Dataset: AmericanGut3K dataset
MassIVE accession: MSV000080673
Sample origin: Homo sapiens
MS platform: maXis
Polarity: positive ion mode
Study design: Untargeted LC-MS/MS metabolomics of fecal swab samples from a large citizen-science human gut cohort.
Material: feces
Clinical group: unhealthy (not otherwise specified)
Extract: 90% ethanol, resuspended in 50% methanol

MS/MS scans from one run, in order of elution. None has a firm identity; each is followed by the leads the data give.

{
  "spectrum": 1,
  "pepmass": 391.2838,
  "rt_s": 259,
  "ms2": [[355.264,100,"C24H35O2+ (2 H2O lost)"],[373.272,59,"C24H37O3+ (H2O lost)"],[356.263,32],[391.285,25,"C24H39O4+ (precursor)"],[337.254,20],[371.259,18],[374.275,12],[353.248,12],[135.117,10,"C10H15+"],[309.263,9],[161.135,7],[273.184,7,"C18H25O2+"],[81.069,7,"C6H9+"],[119.088,7],[372.261,7],[147.117,6,"C11H15+"],[245.154,6,"C16H21O2+"],[85.063,6],[145.103,5],[159.116,5,"C12H15+"],[183.116,5,"C14H15+"],[275.200,5,"C18H27O2+"],[335.234,5],[227.179,5,"C17H23+"],[247.169,4,"C16H23O2+"],[171.115,4],[354.255,4],[199.148,4,"C15H19+"],[229.157,4,"C16H21O+"],[338.258,4]]
}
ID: Tentatively 3a,7k-chenodeoxy-cholic-acid, CC(CCC(=O)O)C1CCC2C3C(=O)CC4CC(O)CCC4(C)C3CCC12C or a related isomer (C24H38O4, [M+H]+). Estimated probability 0.65.
Structure candidates, most likely first: 3a,7k-chenodeoxy-cholic-acid, CC(CCC(=O)O)C1CCC2C3C(=O)CC4CC(O)CCC4(C)C3CCC12C as [M+H]+: 29%; 3beta-Hydroxy-11-oxo-5beta-cholan-24-oic Acid, CC(CCC(=O)O)C1CCC2C3CCC4CC(O)CCC4(C)C3C(=O)CC12C as [M+H]+: 9%; CC(CCC(=O)O)C1CCC2C3CC(=O)C4CC(O)CCC4(C)C3CCC12C as [M+H]+: 8%; 6a,12a-Dihydroxylithocholic acid, CC(CCC(=O)O)C1CCC2C3CC(O)C4CC(O)CCC4(C)C3CC(O)C12C as [M+H-H2O]+: 5%; CC(CCC(=O)O)C1CCC2C3CCC4CCCCC4(C)C3C(=O)C(O)C12C as [M+H]+: 3%; other: 46%

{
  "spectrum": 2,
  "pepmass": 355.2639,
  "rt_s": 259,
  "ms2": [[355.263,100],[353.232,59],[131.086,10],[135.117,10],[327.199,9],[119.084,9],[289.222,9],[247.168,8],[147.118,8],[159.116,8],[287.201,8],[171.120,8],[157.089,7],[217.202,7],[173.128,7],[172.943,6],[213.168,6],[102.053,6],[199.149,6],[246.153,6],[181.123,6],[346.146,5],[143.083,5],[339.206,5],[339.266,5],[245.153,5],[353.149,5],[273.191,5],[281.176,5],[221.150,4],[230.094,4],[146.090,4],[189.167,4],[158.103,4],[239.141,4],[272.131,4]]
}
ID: Ion formula C24H35O2+; adduct and structure open. This scan alone may not settle the call.

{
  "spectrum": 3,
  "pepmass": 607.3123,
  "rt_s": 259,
  "ms2": [[301.155,100,"C17H21N2O3+"],[302.157,16],[607.314,11,"C33H43N4O7+ (precursor)"],[180.102,9,"C10H14NO2+"],[273.157,6]]
}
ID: Ion formula probably C33H43N4O7+. Estimated probability 0.81.

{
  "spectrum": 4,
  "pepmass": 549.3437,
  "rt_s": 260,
  "ms2": [[549.344,100,"C32H45N4O4+ (precursor)"],[300.182,81,"C18H24N2O2+•"],[299.176,71,"C18H23N2O2+"],[301.190,19,"C18H25N2O2+"],[547.348,17],[425.265,15,"C25H35N3O3+•"],[426.272,13],[424.252,13,"C29H32N2O+•"],[546.349,9],[225.141,9],[239.157,8],[226.141,8],[227.145,6],[189.168,5],[211.124,5],[133.084,5],[305.179,5],[546.305,5],[269.174,4,"C15H25O4+"],[285.147,4,"C18H21O3+"],[199.148,4,"C15H19+"],[210.113,4,"C11H16NO3+"],[241.170,4,"C16H21N2+"],[228.152,4],[353.250,4],[469.169,4],[465.206,4],[157.095,4],[383.196,4,"C22H27N2O4+"],[278.113,4,"C13H16N3O4+"],[287.137,4,"C16H19N2O3+"],[302.190,4],[423.256,4],[528.322,4],[547.261,4],[275.796,4]]
}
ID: C32H45N4O4+; most likely C32H44N4O4 as [M+H]+. No structure assigned. Likely class: Tetrapyrroles and derivatives. This scan alone may not settle the call. Estimated probability 0.84.

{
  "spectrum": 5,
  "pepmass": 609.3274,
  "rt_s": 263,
  "ms2": [[166.086,100,"C9H12NO2+"],[293.186,77,"C16H25N2O3+"],[291.169,65,"C16H23N2O3+"],[168.101,57,"C9H14NO2+"],[607.313,53],[609.325,40,"C33H45N4O7+ (precursor)"],[148.076,37,"C9H10NO+"],[589.302,36],[301.154,34,"C17H21N2O3+"],[273.159,23,"C16H21N2O2+"],[150.091,20,"C9H12NO+"],[464.214,11],[275.178,11,"C21H23+"],[465.222,10],[294.189,10],[302.157,10],[292.174,9],[167.086,9],[169.104,9],[346.187,8,"C16H28NO7+"],[299.139,8,"C17H19N2O3+"],[590.296,8],[406.220,8],[180.106,7],[341.147,6],[276.181,6,"C13H26NO5+"],[133.087,6],[430.275,6],[357.145,5,"C19H21N2O5+"],[466.232,5,"C26H32N3O5+"],[231.148,5],[591.310,5],[274.162,5],[347.194,5],[606.318,4],[484.243,4,"C26H34N3O6+"]]
}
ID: C33H45N4O7+; most likely C33H44N4O7 as [M+H]+. No structure assigned. Estimated probability 0.83.

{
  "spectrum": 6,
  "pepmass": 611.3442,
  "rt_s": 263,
  "ms2": [[293.186,100,"C16H25N2O3+"],[611.341,72,"C33H47N4O7+ (precursor)"],[168.102,51,"C9H14NO2+"],[291.170,28,"C16H23N2O3+"],[166.085,28,"C9H12NO2+"],[294.190,28],[609.324,25],[275.178,22,"C21H23+"],[150.092,22,"C9H12NO+"],[608.320,10],[169.107,7],[292.175,7],[590.305,7],[233.167,7],[148.075,6,"C9H10NO+"],[301.154,5,"C17H21N2O3+"],[273.161,5],[180.103,5],[151.094,4],[276.180,4]]
}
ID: C33H47N4O7+; most likely C33H46N4O7 as [M+H]+. No structure assigned. Estimated probability 0.81.

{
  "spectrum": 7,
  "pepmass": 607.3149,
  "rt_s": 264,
  "ms2": [[301.155,100,"C17H21N2O3+"],[293.186,86,"C16H25N2O3+"],[166.086,75,"C9H12NO2+"],[168.102,74,"C9H14NO2+"],[291.170,45,"C16H23N2O3+"],[150.090,41,"C7H10N4+•"],[607.311,37,"C33H43N4O7+ (precursor)"],[148.076,33,"C9H10NO+"],[589.302,31,"C33H41N4O6+ (H2O lost)"],[273.161,18],[275.176,18,"C16H23N2O2+"],[299.139,13,"C17H19N2O3+"],[180.101,12,"C10H14NO2+"],[303.171,11,"C17H23N2O3+"],[302.159,11],[465.220,11],[590.305,11],[605.301,11],[292.176,10],[333.188,9],[464.213,9],[289.157,9],[406.217,7],[480.212,7,"C26H30N3O6+"],[341.146,7,"C14H21N4O6+"],[482.219,6],[294.189,6],[169.104,5],[462.205,5,"C31H28NO3+"],[126.090,5,"C7H12NO+"],[231.145,4,"C9H19N4O3+"],[357.144,4,"C19H21N2O5+"],[167.093,4,"C7H11N4O+"]]
}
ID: C33H43N4O7+; most likely C33H42N4O7 as [M+H]+. No structure assigned. Estimated probability 0.71.

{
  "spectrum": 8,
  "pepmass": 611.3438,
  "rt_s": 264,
  "ms2": [[293.186,100,"C16H25N2O3+"],[611.344,72,"C33H47N4O7+ (precursor)"],[168.102,64,"C9H14NO2+"],[150.091,30,"C9H12NO+"],[609.326,19],[275.174,17,"C16H23N2O2+"],[166.086,15,"C9H12NO2+"],[291.169,12,"C16H23N2O3+"],[294.186,12,"C20H24NO+"],[169.106,10],[591.318,5]]
}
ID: C33H47N4O7+; most likely C33H46N4O7 as [M+H]+. No structure assigned. Estimated probability 0.82.

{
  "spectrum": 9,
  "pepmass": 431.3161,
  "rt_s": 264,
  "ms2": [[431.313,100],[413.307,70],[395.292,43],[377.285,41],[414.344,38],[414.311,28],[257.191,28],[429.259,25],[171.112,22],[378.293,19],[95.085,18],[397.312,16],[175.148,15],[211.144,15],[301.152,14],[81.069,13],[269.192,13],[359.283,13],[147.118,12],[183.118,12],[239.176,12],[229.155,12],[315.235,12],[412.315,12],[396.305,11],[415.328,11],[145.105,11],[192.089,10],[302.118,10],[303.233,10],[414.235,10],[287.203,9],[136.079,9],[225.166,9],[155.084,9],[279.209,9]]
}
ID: Ion formula probably C27H43O4+.

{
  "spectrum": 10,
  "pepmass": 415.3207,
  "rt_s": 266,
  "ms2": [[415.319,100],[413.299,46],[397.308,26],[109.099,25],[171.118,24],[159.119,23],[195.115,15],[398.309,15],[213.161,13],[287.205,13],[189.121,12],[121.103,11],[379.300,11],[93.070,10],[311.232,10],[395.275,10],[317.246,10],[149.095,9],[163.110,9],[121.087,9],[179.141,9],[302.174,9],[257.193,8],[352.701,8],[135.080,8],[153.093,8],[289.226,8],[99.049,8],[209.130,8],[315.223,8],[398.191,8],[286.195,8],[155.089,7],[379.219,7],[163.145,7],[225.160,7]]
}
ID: C27H43O3+; most likely C27H42O3 as [M+H]+. No structure assigned.

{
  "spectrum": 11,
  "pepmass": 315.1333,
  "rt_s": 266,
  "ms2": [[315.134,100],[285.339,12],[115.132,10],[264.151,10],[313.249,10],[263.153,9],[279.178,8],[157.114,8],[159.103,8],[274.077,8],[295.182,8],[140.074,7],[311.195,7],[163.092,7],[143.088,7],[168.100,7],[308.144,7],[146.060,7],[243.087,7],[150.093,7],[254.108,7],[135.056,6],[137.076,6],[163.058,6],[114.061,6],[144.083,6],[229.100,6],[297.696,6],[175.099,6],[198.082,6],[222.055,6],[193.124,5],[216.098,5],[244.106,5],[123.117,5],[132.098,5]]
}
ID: Ion formula probably C17H19N2O4+. This scan alone may not settle the call.

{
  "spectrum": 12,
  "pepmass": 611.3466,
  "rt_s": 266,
  "ms2": [[611.343,100,"C33H47N4O7+ (precursor)"],[293.186,90,"C16H25N2O3+"],[168.103,54],[150.092,41,"C9H12NO+"],[301.153,38,"C17H21N2O3+"],[133.086,35],[177.113,30],[275.174,29,"C16H23N2O2+"],[89.060,28],[294.192,22],[609.328,17],[221.137,16],[124.080,16],[146.094,16],[302.157,14],[155.099,11],[169.107,10],[166.088,9],[102.066,8,"C3H8N3O+"],[265.163,7,"C12H25O6+"],[199.123,7,"C13H15N2+"],[608.320,6],[151.097,6],[180.103,6],[276.180,5],[303.161,5],[210.120,5],[144.076,5,"C5H10N3O2+"],[80.054,4],[87.044,4,"C4H7O2+"],[233.168,4],[188.103,4,"C7H14N3O3+"]]
}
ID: Ion formula probably C33H47N4O7+. This scan alone may not settle the call. Estimated probability 0.71.

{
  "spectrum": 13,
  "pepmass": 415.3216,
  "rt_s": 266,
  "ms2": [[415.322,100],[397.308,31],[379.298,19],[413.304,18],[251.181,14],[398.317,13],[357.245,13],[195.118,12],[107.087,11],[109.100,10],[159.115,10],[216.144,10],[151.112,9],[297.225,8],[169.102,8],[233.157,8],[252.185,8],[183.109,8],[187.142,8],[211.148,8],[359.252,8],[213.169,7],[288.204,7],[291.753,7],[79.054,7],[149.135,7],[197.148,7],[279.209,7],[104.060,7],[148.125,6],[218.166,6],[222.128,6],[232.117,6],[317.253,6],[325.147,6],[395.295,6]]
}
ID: Ion formula C27H43O3+; adduct and structure open.

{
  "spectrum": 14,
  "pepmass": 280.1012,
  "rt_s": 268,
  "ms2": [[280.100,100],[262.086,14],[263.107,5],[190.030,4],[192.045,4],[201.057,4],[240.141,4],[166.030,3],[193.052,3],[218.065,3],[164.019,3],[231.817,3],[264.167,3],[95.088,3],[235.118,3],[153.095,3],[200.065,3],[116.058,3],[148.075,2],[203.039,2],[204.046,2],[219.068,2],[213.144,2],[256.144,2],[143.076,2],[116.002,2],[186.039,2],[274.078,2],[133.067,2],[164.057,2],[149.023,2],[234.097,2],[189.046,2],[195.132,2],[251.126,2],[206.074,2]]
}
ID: Ion formula probably C14H18NO3S+. This scan alone may not settle the call.

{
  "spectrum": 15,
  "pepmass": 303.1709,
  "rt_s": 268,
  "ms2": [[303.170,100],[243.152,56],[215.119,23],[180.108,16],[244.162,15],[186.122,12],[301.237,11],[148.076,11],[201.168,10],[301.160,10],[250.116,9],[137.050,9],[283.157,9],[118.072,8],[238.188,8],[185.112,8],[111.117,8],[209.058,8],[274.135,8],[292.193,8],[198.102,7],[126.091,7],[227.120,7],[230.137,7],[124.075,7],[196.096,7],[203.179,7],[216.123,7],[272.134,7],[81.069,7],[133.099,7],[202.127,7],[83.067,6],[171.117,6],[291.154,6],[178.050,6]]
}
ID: Ion formula probably C17H23N2O3+. This scan alone may not settle the call.

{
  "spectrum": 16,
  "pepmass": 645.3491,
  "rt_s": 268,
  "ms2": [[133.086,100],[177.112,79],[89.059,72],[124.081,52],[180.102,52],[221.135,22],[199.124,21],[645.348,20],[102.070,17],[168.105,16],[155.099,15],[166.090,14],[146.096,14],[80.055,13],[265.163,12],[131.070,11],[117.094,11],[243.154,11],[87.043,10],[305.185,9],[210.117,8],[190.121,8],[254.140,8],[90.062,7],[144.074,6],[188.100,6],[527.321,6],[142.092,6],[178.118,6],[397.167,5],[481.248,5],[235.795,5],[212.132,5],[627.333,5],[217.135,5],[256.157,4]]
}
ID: Low-mass fragments fit 146.096 C10H12N+, 133.086 C6H13O3+, 89.059 C4H9O2+. No confident formula. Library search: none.
